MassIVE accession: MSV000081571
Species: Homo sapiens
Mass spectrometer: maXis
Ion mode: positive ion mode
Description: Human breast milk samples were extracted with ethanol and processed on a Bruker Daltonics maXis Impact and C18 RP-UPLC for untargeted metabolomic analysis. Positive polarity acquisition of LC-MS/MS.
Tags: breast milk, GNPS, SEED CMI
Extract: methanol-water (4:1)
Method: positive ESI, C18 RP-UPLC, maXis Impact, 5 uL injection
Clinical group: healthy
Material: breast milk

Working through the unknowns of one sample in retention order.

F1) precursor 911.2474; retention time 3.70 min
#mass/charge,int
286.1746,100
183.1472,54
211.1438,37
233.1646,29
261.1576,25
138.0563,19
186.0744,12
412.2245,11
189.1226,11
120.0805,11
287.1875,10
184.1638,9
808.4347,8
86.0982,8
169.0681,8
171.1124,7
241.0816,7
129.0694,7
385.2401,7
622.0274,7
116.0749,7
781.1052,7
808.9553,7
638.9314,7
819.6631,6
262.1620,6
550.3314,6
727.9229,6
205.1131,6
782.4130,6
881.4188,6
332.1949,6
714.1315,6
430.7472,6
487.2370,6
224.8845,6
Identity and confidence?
Fragments with one fitting formula: 129.0694 C10H9+, 120.0805 C8H10N+. No confident formula. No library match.

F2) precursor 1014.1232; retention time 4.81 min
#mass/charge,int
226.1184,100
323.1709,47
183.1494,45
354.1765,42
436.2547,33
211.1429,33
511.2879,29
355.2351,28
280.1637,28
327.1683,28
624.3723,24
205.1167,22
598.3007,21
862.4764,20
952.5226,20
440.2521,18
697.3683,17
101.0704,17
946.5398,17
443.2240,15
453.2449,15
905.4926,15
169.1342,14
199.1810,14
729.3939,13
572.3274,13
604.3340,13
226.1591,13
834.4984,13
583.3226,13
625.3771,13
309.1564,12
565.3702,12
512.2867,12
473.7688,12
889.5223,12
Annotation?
Fragments with one fitting formula: 169.1342 C9H17N2O+, 101.0704 C4H9N2O+. No confident formula. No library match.

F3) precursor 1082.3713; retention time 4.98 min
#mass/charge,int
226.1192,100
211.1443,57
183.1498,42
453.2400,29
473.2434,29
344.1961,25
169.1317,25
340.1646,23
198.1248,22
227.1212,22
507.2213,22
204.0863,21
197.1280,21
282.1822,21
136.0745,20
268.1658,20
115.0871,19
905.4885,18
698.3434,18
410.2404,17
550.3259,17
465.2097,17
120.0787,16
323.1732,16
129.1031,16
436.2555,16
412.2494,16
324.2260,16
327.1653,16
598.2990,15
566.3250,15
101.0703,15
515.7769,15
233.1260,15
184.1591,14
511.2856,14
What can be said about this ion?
Fragments with one fitting formula: 115.0871 C5H11N2O+, 101.0703 C4H9N2O+. No confident formula. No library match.

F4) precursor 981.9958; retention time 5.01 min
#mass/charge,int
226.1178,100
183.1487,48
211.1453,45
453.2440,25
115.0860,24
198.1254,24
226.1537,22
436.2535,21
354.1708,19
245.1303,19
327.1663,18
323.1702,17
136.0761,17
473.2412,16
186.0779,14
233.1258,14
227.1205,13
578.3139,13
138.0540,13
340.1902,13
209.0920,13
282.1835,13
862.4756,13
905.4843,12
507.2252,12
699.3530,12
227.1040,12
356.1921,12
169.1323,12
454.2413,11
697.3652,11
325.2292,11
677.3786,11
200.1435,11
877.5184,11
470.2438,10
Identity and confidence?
Fragments with one fitting formula: 136.0761 C8H10NO+, 115.0860 C5H11N2O+. Often a marker: 136.0761 (tyrosine immonium); isomers are possible. No confident formula. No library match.

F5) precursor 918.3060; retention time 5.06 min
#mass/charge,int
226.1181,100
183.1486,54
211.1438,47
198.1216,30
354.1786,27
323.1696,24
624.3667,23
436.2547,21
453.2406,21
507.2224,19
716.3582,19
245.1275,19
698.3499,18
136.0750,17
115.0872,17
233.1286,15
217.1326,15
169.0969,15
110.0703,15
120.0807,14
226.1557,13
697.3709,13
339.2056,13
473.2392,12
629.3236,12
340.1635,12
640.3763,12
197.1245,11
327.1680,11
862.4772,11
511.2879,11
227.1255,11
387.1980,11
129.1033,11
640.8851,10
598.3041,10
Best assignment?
Fragments with one fitting formula: 120.0807 C8H10N+, 115.0872 C5H11N2O+. No confident formula. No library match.

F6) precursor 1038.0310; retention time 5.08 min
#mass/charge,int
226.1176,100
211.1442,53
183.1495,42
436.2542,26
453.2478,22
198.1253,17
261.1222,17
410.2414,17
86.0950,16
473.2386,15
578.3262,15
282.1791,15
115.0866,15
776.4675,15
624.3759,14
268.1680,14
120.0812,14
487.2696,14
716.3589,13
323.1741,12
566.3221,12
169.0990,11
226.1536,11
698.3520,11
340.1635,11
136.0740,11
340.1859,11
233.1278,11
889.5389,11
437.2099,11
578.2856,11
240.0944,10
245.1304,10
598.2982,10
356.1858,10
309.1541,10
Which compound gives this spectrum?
Fragments with one fitting formula: 120.0812 C8H10N+, 115.0866 C5H11N2O+. No confident formula. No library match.

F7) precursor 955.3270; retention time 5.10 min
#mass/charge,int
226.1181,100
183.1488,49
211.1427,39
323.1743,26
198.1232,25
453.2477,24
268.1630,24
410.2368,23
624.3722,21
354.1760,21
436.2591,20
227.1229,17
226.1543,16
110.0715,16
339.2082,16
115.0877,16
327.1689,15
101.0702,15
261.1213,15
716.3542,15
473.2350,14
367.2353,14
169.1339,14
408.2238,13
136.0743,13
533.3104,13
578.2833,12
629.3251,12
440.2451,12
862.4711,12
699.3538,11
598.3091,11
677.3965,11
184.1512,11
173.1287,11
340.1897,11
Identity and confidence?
Fragments with one fitting formula: 173.1287 C8H17N2O2+, 169.1339 C9H17N2O+, 101.0702 C4H9N2O+. No confident formula. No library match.

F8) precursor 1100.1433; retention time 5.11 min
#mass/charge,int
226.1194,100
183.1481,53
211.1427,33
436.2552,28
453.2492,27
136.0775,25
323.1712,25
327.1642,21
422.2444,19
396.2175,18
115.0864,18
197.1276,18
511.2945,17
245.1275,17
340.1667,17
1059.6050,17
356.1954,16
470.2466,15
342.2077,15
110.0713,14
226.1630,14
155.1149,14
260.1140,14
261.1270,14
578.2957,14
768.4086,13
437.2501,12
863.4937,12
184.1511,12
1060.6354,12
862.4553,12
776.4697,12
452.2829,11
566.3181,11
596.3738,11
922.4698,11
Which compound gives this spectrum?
Fragments with one fitting formula: 115.0864 C5H11N2O+, 110.0713 C5H8N3+. No confident formula. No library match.

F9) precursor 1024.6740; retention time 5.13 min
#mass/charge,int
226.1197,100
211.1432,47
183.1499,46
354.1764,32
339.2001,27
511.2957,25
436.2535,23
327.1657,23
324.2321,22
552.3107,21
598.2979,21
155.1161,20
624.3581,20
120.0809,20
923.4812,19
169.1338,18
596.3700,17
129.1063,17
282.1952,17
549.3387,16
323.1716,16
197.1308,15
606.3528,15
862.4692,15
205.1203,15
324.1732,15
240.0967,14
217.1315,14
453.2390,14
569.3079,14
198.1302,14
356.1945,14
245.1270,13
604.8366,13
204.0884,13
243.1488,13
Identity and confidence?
Fragments with one fitting formula: 169.1338 C9H17N2O+, 120.0809 C8H10N+. Often a marker: 120.0809 (phenylalanine immonium); isomers are possible. No confident formula. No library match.

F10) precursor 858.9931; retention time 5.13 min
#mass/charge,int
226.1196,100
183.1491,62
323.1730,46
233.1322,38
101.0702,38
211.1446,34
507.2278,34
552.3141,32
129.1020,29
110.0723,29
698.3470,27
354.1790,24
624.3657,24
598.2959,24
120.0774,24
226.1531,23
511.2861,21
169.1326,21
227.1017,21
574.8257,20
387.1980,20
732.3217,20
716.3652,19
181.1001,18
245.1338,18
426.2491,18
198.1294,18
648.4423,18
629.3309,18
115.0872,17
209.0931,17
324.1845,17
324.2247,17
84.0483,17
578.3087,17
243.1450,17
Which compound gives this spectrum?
Fragments with one fitting formula: 115.0872 C5H11N2O+, 101.0702 C4H9N2O+. No confident formula. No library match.

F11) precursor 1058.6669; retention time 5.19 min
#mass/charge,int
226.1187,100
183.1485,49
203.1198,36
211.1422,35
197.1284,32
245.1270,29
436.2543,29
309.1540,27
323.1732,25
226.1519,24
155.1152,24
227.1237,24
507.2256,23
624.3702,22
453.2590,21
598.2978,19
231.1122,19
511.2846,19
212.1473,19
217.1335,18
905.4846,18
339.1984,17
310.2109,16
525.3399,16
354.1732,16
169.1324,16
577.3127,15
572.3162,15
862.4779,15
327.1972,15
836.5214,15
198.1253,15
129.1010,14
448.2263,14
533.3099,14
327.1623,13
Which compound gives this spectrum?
Tentative composition C53H93N7NaO13+. This scan alone may not settle the call.
Annotated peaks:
m/z 327.1972 C10H27N6O6+
m/z 323.1732 C18H24N2NaO2+
m/z 231.1122 C13H15N2O2+
m/z 226.1187 C10H16N3O3+
m/z 217.1335 C13H17N2O+
m/z 211.1422 C9H20N2NaO2+
m/z 198.1253 C12H17NNa+
m/z 197.1284 C10H17N2O2+
m/z 183.1485 C10H19N2O+
m/z 155.1152 C6H16N2NaO+

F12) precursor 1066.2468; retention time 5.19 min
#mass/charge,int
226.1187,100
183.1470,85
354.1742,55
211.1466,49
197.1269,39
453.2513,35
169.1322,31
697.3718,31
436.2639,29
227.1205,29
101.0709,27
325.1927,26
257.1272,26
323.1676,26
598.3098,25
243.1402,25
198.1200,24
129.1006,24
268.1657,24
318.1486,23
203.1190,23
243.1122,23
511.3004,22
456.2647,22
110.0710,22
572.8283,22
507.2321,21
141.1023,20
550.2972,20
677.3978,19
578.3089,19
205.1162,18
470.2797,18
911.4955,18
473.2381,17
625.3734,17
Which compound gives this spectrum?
Fragments with one fitting formula: 141.1023 C7H13N2O+, 110.0710 C5H8N3+, 101.0709 C4H9N2O+. Often a marker: 110.0710 (histidine immonium); isomers are possible. No confident formula. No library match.

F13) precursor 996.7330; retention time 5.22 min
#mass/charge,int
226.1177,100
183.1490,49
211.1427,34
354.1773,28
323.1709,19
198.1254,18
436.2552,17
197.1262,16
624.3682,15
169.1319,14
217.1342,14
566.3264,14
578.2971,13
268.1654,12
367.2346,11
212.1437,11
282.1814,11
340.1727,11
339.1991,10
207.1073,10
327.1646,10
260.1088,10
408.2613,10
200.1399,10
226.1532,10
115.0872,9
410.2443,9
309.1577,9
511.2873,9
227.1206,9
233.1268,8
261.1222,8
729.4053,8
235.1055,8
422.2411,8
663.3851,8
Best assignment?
Fragments with one fitting formula: 115.0872 C5H11N2O+. No confident formula. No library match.

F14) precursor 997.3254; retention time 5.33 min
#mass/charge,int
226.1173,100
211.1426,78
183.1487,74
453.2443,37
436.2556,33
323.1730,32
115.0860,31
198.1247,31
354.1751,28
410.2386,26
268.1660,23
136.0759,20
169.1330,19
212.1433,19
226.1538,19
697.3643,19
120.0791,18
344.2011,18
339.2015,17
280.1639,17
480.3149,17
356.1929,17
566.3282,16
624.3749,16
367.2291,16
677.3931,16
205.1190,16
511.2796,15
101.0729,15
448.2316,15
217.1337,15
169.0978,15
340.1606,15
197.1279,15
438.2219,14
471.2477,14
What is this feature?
Fragments with one fitting formula: 136.0759 C8H10NO+, 115.0860 C5H11N2O+. Often a marker: 136.0759 (tyrosine immonium); isomers are possible. No confident formula. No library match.

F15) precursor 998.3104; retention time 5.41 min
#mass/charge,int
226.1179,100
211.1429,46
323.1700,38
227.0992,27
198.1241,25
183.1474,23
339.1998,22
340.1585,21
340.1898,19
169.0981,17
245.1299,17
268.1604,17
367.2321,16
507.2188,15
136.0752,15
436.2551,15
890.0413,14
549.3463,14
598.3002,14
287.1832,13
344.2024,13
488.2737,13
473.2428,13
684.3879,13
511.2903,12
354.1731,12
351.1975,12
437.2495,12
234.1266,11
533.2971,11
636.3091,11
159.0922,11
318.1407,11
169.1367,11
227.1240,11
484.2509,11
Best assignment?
Fragments with one fitting formula: 159.0922 C10H11N2+. No confident formula. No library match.
